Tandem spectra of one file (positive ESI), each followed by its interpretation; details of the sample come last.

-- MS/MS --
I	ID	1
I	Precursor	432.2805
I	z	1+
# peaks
70.0651 : 0.04, 72.0807 : 0.07, 74.0601 : 0.02, 84.0809 : 0.02, 86.0963 : 0.12, 87.0441 : 0.07 = C4H7O2+, 89.0596 : 1.00 = C4H9O2+ (piece *CCOCCO), 133.0860 : 0.56 = C6H13O3+ (piece *CCOCCOCCO)
177.1120 : 0.22 = C8H17O4+ (piece *CCOCCOCCOCCO), 221.1389 : 0.04 = C10H21O5+ (piece *CCOCCOCCOCCOCCO), 283.1744 : 0.02, 287.7119 : 0.02, 371.2267 : 0.03, 415.2535 : 0.27 = C18H39O10+ (NH3 lost)
Assignment: Likely Nonaethylene glycol, OCCOCCOCCOCCOCCOCCOCCOCCOCCO (C18H38O10, [M+NH4]+). Class: Organooxygen compounds. Estimated probability 0.87. Elutes at 4.0 min.
Possible structures for C18H38O10 [M+NH4]+ (probability): Nonaethylene glycol, OCCOCCOCCOCCOCCOCCOCCOCCOCCO 0.87; not listed 0.13

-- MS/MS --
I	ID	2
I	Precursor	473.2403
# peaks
70.0652 : 0.25 = C4H8N+, 72.0808 : 0.54 = C4H10N+, 84.0443 : 0.06 = C4H6NO+, 86.0963 : 0.53 = C5H12N+, 101.0705 : 0.08 = C4H9N2O+, 107.0490 : 0.11 = C7H7O+, 114.1026 : 0.37 = C5H12N3+, 131.1290 : 0.10 = C5H15N4+
195.0807 : 0.07 = C14H11O+, 223.0755 : 0.20 = C15H11O2+, 255.1016 : 0.35 = C16H15O3+, 297.1117 : 0.25 = C18H17O4+ (C6H16N4O2 lost), 315.1229 : 0.08 = C18H19O5+ (C6H14N4O lost), 473.2393 : 1.00 = C24H33N4O6+ (precursor)
Assignment: Ion C24H33N4O6+, likely [M+H]+ of C24H32N4O6; structure open. This scan alone may not settle the call. Estimated probability 0.85. Elutes at 4.1 min.

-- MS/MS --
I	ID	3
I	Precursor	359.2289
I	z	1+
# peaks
69.0699 : 0.12 = C5H9+, 86.0964 : 1.00 = C5H12N+, 87.0552 : 0.10 = C3H7N2O+, 96.0807 : 0.05 = C6H10N+, 98.0236 : 0.08 = C4H4NO2+, 113.1073 : 0.05 = C6H13N2+, 132.1019 : 0.06 = C6H14NO2+, 141.1021 : 0.15 = C7H13N2O+
155.1178 : 0.21 = C8H15N2O+, 166.0860 : 0.04 = C9H12NO2+ (C7H19N3O3 lost), 183.1128 : 0.12 = C9H15N2O2+ (C7H16N2O3 lost), 200.1394 : 0.66 = C9H18N3O2+ (C7H13NO3 lost), 228.1342 : 0.25 = C10H18N3O3+ (C6H13NO2 lost), 325.1741 : 0.04
Assignment: [M+H]+ of C16H30N4O5; a weak lead is Asn-Leu-Ile, CCC(C)C(NC(=O)C(CC(C)C)NC(=O)C(N)CC(N)=O)C(=O)O or something close to it. Class: Polypeptides. Estimated probability 0.52. Elutes at 4.0 min.
Possible structures for C16H30N4O5 [M+H]+ (probability): Asn-Ile-Ile, CCC(C)C(NC(=O)C(NC(=O)C(N)CC(N)=O)C(C)CC)C(=O)O 0.10; Asn-Ile-Leu, CCC(C)C(NC(=O)C(N)CC(N)=O)C(=O)NC(CC(C)C)C(=O)O 0.04; Asn-Leu-Ile, CCC(C)C(NC(=O)C(CC(C)C)NC(=O)C(N)CC(N)=O)C(=O)O 0.04; not listed 0.82

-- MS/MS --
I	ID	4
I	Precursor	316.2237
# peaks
55.0544 : 0.06 = C4H7+, 69.0698 : 0.17 = C5H9+, 81.0699 : 0.11 = C6H9+, 86.0963 : 1.00 = C5H12N+, 93.0699 : 0.10 = C7H9+, 97.1011 : 0.06 = C7H13+, 121.1011 : 0.14 = C9H13+ (C6H17N3O4 lost), 139.1119 : 0.15 = C9H15O+ (C6H15N3O3 lost)
140.1149 : 0.06, 157.1336 : 0.51 = C8H17N2O+ (C7H13NO3 lost), 185.1289 : 0.26 = C9H17N2O2+ (C6H13NO2 lost), 203.1271 : 0.24 = C10H19O4+ (C5H11N3 lost), 204.1312 : 0.13, 259.1898 : 0.09 = C14H27O4+ (CH3N3 lost)
Assignment: Ion C15H30N3O4+, likely [M+H]+ of C15H29N3O4; structure open. Estimated probability 0.83. Elutes at 4.0 min.

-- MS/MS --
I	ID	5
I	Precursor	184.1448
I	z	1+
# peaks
55.0544 : 0.07 = C4H7+ (C5H11N3O lost), 69.0694 : 0.02, 83.0855 : 0.13 = C6H11+ (C3H7N3O lost), 100.1120 : 0.11 = C6H14N+ (C3H4N2O lost), 113.9635 : 0.02, 114.1277 : 0.94 = C7H16N+ (C2H2N2O lost), 117.9794 : 0.03, 124.0755 : 0.06 = C7H10NO+ (C2H8N2 lost)
131.9739 : 0.02, 132.9764 : 0.02, 138.0914 : 0.02, 156.1495 : 0.07 = C8H18N3+ (CO lost), 184.1445 : 1.00 = C9H18N3O+ (precursor)
Assignment: Ion C9H18N3O+, likely [M+H]+ of C9H17N3O; structure open. Class: Carboxylic acids and derivatives. Estimated probability 0.89. Elutes at 3.9 min.
Possible structures for C9H17N3O [M+H]+ (probability): CCCCCC1C(=O)N=C(N)N1C (in silico) 0.16; not listed 0.84

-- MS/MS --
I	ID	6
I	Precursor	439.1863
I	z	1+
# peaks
70.0650 : 0.13 = C4H8N+, 72.0807 : 0.26 = C4H10N+, 86.0963 : 0.13 = C5H12N+, 191.0702 : 0.05 = C11H11O3+, 201.0532 : 0.62, 241.0362 : 0.05, 256.0599 : 0.53 = C14H10NO4+ (C10H17NO2 lost), 263.0705 : 0.06 = C17H11O3+ (C7H16N2O3 lost)
291.0649 : 0.11 = C18H11O4+ (C6H16N2O2 lost), 296.1028 : 0.04, 298.1074 : 0.11 = C17H16NO4+ (C7H11NO2 lost), 323.0910 : 0.35 = C19H15O5+ (C5H12N2O lost), 422.1584 : 0.20 = C24H24NO6+ (NH3 lost), 439.1858 : 1.00 = C24H27N2O6+ (precursor)
Assignment: Ion C24H27N2O6+, likely [M+H]+ of C24H26N2O6; structure open. Estimated probability 0.84. Elutes at 4.0 min.

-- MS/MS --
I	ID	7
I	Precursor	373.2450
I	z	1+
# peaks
72.0807 : 0.06 = C4H10N+, 83.0603 : 0.25 = C4H7N2+, 84.0443 : 0.23 = C4H6NO+, 86.0963 : 1.00 = C5H12N+, 101.0709 : 0.06 = C4H9N2O+, 116.0707 : 0.06 = C5H10NO2+, 129.0658 : 0.10 = C5H9N2O2+, 132.1019 : 0.37 = C6H14NO2+
157.1333 : 0.06 = C8H17N2O+, 196.1437 : 0.19 = C10H18N3O+ (C7H15NO4 lost), 197.1290 : 0.14 = C10H17N2O2+ (C7H16N2O3 lost), 214.1549 : 0.06 = C10H20N3O2+ (C7H13NO3 lost), 242.1496 : 0.14 = C11H20N3O3+ (C6H13NO2 lost), 355.2340 : 0.16 = C17H31N4O4+ (H2O lost)
Assignment: [M+H]+ of C17H32N4O5; a weak lead is Gln-Leu-Ile, CCC(C)C(NC(=O)C(CC(C)C)NC(=O)C(N)CCC(N)=O)C(=O)O or something close to it. Estimated probability 0.52. Elutes at 4.0 min.
Possible structures for C17H32N4O5 [M+H]+ (probability): Gln-Ile-Leu, CCC(C)C(NC(=O)C(N)CCC(N)=O)C(=O)NC(CC(C)C)C(=O)O 0.08; Gln-Leu-Ile, CCC(C)C(NC(=O)C(CC(C)C)NC(=O)C(N)CCC(N)=O)C(=O)O 0.05; Gln-Leu-Leu, CC(C)CC(NC(=O)C(CC(C)C)NC(=O)C(N)CCC(N)=O)C(=O)O 0.05; not listed 0.82

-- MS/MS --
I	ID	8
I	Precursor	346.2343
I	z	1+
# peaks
56.0496 : 0.08 = C3H6N+, 58.0653 : 0.03, 69.0698 : 0.07 = C5H9+, 70.0652 : 0.03, 74.0600 : 0.26 = C3H8NO+, 84.0444 : 0.06 = C4H6NO+, 86.0963 : 0.61 = C5H12N+, 101.0711 : 0.20 = C4H9N2O+
124.1120 : 0.03, 142.1227 : 0.12 = C8H16NO+, 143.1179 : 0.04 = C7H15N2O+, 187.1441 : 1.00 = C9H19N2O2+ (C7H13NO3 lost), 215.1388 : 0.33 = C10H19N2O3+ (C6H13NO2 lost), 245.1863 : 0.03
Assignment: [M+H]+ of C16H31N3O5; a weak lead is Thr-Leu-Ile, CCC(C)C(NC(=O)C(CC(C)C)NC(=O)C(N)C(C)O)C(=O)O or something close to it. Class: Polypeptides. Estimated probability 0.52. Elutes at 3.9 min.
Possible structures for C16H31N3O5 [M+H]+ (probability): Thr-Ile-Ile, CCC(C)C(NC(=O)C(NC(=O)C(N)C(C)O)C(C)CC)C(=O)O 0.13; Thr-Ile-Leu, CCC(C)C(NC(=O)C(N)C(C)O)C(=O)NC(CC(C)C)C(=O)O 0.07; Thr-Leu-Ile, CCC(C)C(NC(=O)C(CC(C)C)NC(=O)C(N)C(C)O)C(=O)O 0.05; not listed 0.75

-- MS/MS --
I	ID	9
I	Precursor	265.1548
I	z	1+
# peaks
55.0545 : 0.12 = C4H7+, 72.0807 : 1.00 = C4H10N+ (C10H11NO3 lost), 120.0808 : 0.11 = C8H10N+ (C6H11NO3 lost), 166.0862 : 0.11 = C9H12NO2+ (C5H9NO lost), 265.1545 : 0.04 = C14H21N2O3+ (precursor)
Assignment: Likely Valylphenylalanine, CC(C)C(N)C(=O)NC(Cc1ccccc1)C(=O)O or a close isomer (C14H20N2O3, [M+H]+). Estimated probability 0.77. Elutes at 4.1 min.
Possible structures for C14H20N2O3 [M+H]+ (probability): Valylphenylalanine, CC(C)C(N)C(=O)NC(Cc1ccccc1)C(=O)O 0.77; not listed 0.23

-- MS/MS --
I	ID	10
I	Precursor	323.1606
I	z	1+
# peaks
50.0156 : 0.03, 60.0557 : 0.04, 79.0540 : 0.04 = C6H7+, 85.9245 : 0.05, 86.0960 : 0.07 = C5H12N+, 93.0702 : 0.05 = C7H9+, 96.0442 : 0.08 = C5H6NO+, 96.0807 : 0.05 = C6H10N+
124.0757 : 0.44 = C7H10NO+ (C9H13NO4 lost), 129.9807 : 0.05, 136.0756 : 0.57 = C8H10NO+ (C8H13NO4 lost), 164.0706 : 1.00 = C9H10NO2+ (C7H13NO3 lost), 182.0813 : 0.83 = C9H12NO3+ (C7H11NO2 lost)
Assignment: Best ion formula, uncertain: C16H23N2O5+. Estimated probability 0.51. Elutes at 4.2 min.

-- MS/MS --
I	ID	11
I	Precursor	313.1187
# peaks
91.0542 : 0.06 = C7H7+, 114.0662 : 0.04, 118.0648 : 0.21 = C8H8N+ (C9H9NO4 lost), 120.0815 : 0.05 = C8H10N+ (C9H7NO4 lost), 126.0549 : 0.96 = C6H8NO2+ (C11H9NO2 lost), 130.0650 : 0.16 = C9H8N+ (C8H9NO4 lost), 136.0390 : 0.13 = C7H6NO2+ (C10H11NO2 lost), 138.0551 : 0.34 = C7H8NO2+ (C10H9NO2 lost)
144.0806 : 0.12 = C10H10N+ (C7H7NO4 lost), 146.0599 : 0.34 = C9H8NO+ (C8H9NO3 lost), 170.0597 : 0.10 = C11H8NO+ (C6H9NO3 lost), 184.0610 : 0.27 = C8H10NO4+ (C9H7N lost), 188.0704 : 0.33 = C11H10NO2+ (C6H7NO2 lost), 313.1179 : 1.00 = C17H17N2O4+ (precursor)
Assignment: [M+H]+ of C17H16N2O4; best candidate, uncertain: Calipyridone C, Cc1cc(O)cc(=O)n1C(Cc1c[nH]c2ccccc12)C(=O)O. Estimated probability 0.53. Elutes at 3.9 min.
Possible structures for C17H16N2O4 [M+H]+ (probability): Calipyridone C, Cc1cc(O)cc(=O)n1C(Cc1c[nH]c2ccccc12)C(=O)O 0.53; not listed 0.47

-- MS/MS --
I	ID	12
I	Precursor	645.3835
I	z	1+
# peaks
70.0652 : 0.25 = C4H8N+, 72.0807 : 0.94 = C4H10N+, 74.0599 : 0.17 = C3H8NO+, 84.0807 : 0.11 = C5H10N+, 86.0963 : 1.00 = C5H12N+, 143.1178 : 0.30 = C7H15N2O+, 171.1129 : 0.29 = C8H15N2O2+, 187.1441 : 0.22 = C9H19N2O2+
254.1500 : 0.27 = C12H20N3O3+, 272.1602 : 0.15 = C12H22N3O4+, 357.2494 : 0.11 = C17H33N4O4+, 367.2340 : 0.16 = C18H31N4O4+, 385.2436 : 0.24, 645.3820 : 0.15 = C29H53N6O10+ (precursor)
Assignment: Ion C29H53N6O10+, likely [M+H]+ of C29H52N6O10; structure open. Estimated probability 0.77. Elutes at 4.0 min.

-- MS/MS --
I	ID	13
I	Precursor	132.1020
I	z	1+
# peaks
69.0699 : 0.05 = C5H9+ (CH5NO2 lost), 72.0443 : 0.25 = C3H6NO+ (C3H8O lost), 72.0808 : 0.02, 86.0963 : 1.00 = C5H12N+ (CH2O2 lost), 88.0042 : 0.03, 89.0017 : 0.03, 97.0095 : 0.03, 132.1019 : 0.03 = C6H14NO2+ (precursor)
Assignment: [M+H]+ of C6H13NO2; a weak lead is Leucine, CC(C)CC(N)C(=O)O or something close to it. Class: Carboxylic acids and derivatives. Estimated probability 0.68. Elutes at 4.1 min.
Possible structures for C6H13NO2 [M+H]+ (probability): Leucine, CC(C)CC(N)C(=O)O 0.68; Isoleucine, CCC(C)C(N)C(=O)O 0.04; not listed 0.28

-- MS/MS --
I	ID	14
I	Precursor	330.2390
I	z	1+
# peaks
55.0545 : 0.06 = C4H7+, 72.0808 : 1.00 = C4H10N+, 86.0964 : 0.12 = C5H12N+, 132.1020 : 0.02, 171.1492 : 0.35 = C9H19N2O+ (C7H13NO3 lost), 185.1647 : 0.04 = C10H21N2O+ (C6H11NO3 lost), 199.1442 : 0.23 = C10H19N2O2+ (C6H13NO2 lost), 213.1599 : 0.03
231.1699 : 0.04 = C11H23N2O3+ (C5H9NO lost)
Assignment: Ion C16H32N3O4+, likely [M+H]+ of C16H31N3O4; structure open. Estimated probability 0.99. Elutes at 3.9 min.
Possible structures for C16H31N3O4 [M+H]+ (probability): Val-Val-Leu, CC(C)CC(NC(=O)C(NC(=O)C(N)C(C)C)C(C)C)C(=O)O 0.29; Val-Val-Ile, CCC(C)C(NC(=O)C(NC(=O)C(N)C(C)C)C(C)C)C(=O)O 0.18; not listed 0.53

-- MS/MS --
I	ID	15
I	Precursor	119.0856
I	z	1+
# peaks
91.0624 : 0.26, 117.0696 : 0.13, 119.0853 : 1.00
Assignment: Ion formula C9H11+; adduct and structure open. This scan alone may not settle the call. Elutes at 4.0 min.

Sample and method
Species: Mus musculus
Acquired on: Q Exactive
Study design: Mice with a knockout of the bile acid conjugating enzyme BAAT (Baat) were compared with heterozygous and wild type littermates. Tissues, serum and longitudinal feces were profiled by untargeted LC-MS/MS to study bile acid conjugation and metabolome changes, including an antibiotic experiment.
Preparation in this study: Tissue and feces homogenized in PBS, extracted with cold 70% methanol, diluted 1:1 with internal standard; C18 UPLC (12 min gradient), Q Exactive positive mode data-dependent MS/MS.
Extract: 70% methanol
Material: feces
Genotype: Baat knockout
Study: BAAT knockout mouse metabolome
Tags: Mouse, bile acid, BAAT
